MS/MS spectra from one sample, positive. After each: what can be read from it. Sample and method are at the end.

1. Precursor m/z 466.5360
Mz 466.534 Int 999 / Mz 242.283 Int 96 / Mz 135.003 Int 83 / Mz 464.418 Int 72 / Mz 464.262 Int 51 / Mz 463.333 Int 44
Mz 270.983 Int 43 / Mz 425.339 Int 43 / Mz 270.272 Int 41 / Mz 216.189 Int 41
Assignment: Best ion formula, uncertain: C32H68N+. It comes off at 13.2 min.

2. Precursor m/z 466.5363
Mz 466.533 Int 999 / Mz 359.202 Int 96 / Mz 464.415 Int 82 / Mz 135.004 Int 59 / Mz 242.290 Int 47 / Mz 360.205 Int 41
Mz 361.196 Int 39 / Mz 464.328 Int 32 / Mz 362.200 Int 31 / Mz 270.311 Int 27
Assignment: Best ion formula, uncertain: C32H68N+. A better scan would help confirm this. It comes off at 13.2 min.

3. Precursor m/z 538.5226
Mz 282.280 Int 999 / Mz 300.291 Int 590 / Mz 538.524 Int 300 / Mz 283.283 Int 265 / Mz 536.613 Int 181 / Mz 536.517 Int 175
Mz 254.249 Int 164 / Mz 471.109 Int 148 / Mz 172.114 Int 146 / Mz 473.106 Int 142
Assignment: A weak lead: Cer 34:1;O2, C34H67NO3, [M+H]+. It comes off at 13.4 min.

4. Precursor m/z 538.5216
Mz 282.278 Int 999 C18H36NO+ / Mz 300.290 Int 391 C18H38NO2+ / Mz 283.281 Int 250 / Mz 301.293 Int 184 / Mz 336.931 Int 153 / Mz 284.286 Int 116
Mz 536.522 Int 96 / Mz 497.364 Int 74 / Mz 536.417 Int 65 / Mz 247.106 Int 63
Assignment: A weak lead: Cer 34:1;O2, C34H67NO3, [M+H]+. It comes off at 13.5 min.

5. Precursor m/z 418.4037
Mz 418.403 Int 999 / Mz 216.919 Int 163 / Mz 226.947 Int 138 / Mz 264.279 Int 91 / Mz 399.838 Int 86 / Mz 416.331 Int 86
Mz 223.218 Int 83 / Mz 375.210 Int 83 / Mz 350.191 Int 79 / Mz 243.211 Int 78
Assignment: Best ion formula, uncertain: C26H53NNaO+. Another ion of the same compound would help confirm this. It comes off at 13.5 min.

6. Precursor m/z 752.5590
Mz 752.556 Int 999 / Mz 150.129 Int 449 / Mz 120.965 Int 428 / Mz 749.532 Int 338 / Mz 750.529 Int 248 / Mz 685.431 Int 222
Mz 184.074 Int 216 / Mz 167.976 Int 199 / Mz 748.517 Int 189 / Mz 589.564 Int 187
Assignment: Composition C41H80NNaO7P+; not identified further. Another ion of the same compound would help confirm this. It comes off at 13.6 min.

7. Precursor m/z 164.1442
Mz 164.143 Int 999 C11H18N+ (precursor) / Mz 135.104 Int 308 / Mz 134.097 Int 171 C9H12N+ (loss of C2H6) / Mz 149.121 Int 118 / Mz 148.112 Int 55 C10H14N+ (loss of CH4) / Mz 136.108 Int 45
Mz 121.094 Int 28 / Mz 92.061 Int 25 / Mz 123.090 Int 25 / Mz 162.123 Int 25
Assignment: C11H18N+; most likely C11H17N as [M+H]+. No structure assigned. A better scan would help confirm this. It comes off at 13.7 min.

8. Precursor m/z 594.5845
Mz 310.311 Int 999 C20H40NO+ / Mz 328.322 Int 369 C20H42NO2+ / Mz 311.314 Int 346 / Mz 592.580 Int 312 / Mz 594.590 Int 270 / Mz 150.126 Int 121 C10H16N+
Mz 592.429 Int 114 / Mz 187.130 Int 107 / Mz 553.440 Int 105 / Mz 158.965 Int 87
Assignment: Best ion formula, uncertain: C38H76NO3+. It comes off at 13.8 min.

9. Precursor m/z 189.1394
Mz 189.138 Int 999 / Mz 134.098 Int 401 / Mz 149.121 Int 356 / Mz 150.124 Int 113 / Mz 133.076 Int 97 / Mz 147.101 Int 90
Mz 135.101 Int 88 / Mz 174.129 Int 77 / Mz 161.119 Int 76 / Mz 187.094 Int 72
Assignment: Composition C12H17N2+; not identified further. A better scan would help confirm this. It comes off at 13.9 min.

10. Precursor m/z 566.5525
Mz 282.278 Int 999 C18H36NO+ / Mz 310.309 Int 591 C20H40NO+ / Mz 566.552 Int 567 C36H72NO3+ (precursor) / Mz 300.290 Int 461 C18H38NO2+ / Mz 226.952 Int 437 / Mz 328.320 Int 330 C20H42NO2+
Mz 270.112 Int 242 / Mz 564.550 Int 223 / Mz 430.917 Int 210 / Mz 525.406 Int 182
Assignment: Best ion formula, uncertain: C36H72NO3+. It comes off at 13.9 min.

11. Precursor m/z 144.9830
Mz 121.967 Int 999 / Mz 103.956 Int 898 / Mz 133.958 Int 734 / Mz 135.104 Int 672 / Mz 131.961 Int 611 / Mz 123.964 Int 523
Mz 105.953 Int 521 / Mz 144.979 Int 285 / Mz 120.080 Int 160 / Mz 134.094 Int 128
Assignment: Reads as inorganic or metal-containing ion. It comes off at 14.0 min.

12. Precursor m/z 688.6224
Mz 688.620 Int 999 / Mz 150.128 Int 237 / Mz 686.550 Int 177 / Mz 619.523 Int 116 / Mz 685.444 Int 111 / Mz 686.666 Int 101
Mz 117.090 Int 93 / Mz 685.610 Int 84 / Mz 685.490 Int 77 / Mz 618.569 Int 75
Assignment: Best ion formula, uncertain: C42H83NNaO4+. Another ion of the same compound would help confirm this. It comes off at 14.1 min.

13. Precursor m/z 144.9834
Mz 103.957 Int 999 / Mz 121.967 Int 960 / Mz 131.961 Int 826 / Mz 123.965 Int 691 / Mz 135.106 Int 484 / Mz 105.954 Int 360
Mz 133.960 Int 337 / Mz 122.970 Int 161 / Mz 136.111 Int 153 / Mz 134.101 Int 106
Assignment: Reads as inorganic or metal-containing ion. It comes off at 14.1 min.

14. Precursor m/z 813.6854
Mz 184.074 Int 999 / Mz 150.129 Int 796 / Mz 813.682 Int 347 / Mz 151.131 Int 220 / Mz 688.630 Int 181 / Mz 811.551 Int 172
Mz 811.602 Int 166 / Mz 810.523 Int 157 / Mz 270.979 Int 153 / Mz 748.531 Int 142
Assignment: Best ion formula, uncertain: C47H94N2O6P+. It comes off at 14.1 min.

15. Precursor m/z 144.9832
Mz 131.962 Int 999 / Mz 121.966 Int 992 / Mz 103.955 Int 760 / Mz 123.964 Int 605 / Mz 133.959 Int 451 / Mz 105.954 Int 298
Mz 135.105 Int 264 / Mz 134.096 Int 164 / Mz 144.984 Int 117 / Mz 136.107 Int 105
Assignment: Reads as inorganic or metal-containing ion. It comes off at 14.1 min.

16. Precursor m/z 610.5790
Mz 310.311 Int 999 C20H40NO+ / Mz 328.322 Int 299 C20H42NO2+ / Mz 592.567 Int 299 C38H74NO3+ (loss of H2O) / Mz 150.128 Int 229 C10H16N+ / Mz 593.570 Int 205 / Mz 608.609 Int 140
Mz 311.309 Int 136 / Mz 406.948 Int 133 / Mz 608.508 Int 128 / Mz 567.307 Int 120
Assignment: C38H76NO4+; most likely C38H75NO4 as [M+H]+. No structure assigned. It comes off at 14.2 min.

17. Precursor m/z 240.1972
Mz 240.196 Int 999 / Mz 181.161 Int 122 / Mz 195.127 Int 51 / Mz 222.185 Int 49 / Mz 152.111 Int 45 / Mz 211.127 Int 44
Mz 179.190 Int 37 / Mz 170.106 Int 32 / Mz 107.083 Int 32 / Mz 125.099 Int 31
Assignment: Best ion formula, uncertain: C14H26NO2+. A better scan would help confirm this. It comes off at 14.3 min.

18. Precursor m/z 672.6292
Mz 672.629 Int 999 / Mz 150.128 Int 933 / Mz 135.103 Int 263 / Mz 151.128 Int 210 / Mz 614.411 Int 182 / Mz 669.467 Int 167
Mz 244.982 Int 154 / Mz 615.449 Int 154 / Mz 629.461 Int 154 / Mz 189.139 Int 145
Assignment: Composition C42H83NNaO3+; not identified further. Another ion of the same compound would help confirm this. It comes off at 14.4 min.

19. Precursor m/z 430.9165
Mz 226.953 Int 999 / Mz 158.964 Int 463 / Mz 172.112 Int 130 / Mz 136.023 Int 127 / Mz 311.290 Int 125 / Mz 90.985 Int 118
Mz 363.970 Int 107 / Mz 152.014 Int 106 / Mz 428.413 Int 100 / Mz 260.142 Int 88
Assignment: Reads as inorganic or metal-containing ion. A better scan would help confirm this. It comes off at 14.4 min.

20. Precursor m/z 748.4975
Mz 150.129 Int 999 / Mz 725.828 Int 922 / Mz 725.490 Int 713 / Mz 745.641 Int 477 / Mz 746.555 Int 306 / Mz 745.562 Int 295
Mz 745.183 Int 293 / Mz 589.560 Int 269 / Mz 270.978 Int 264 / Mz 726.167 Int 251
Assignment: A weak lead: PC 34:6;O, C42H72NO9P, [M+H-H2O]+. Some main peaks are unassigned, so the spectrum may be mixed. It comes off at 14.5 min.

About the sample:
Source given for the study: mixed oral bacterial isolates
Mass spectrometer: maXis
Preparation in this study: Biofilm ethyl acetate extraction, then acetonitrile/methanol; UHPLC Kinetex C18 with maXis qTOF, positive ESI, m/z 100-2000, data-dependent MS/MS.
Sample metadata: material: biofilm extract
Project: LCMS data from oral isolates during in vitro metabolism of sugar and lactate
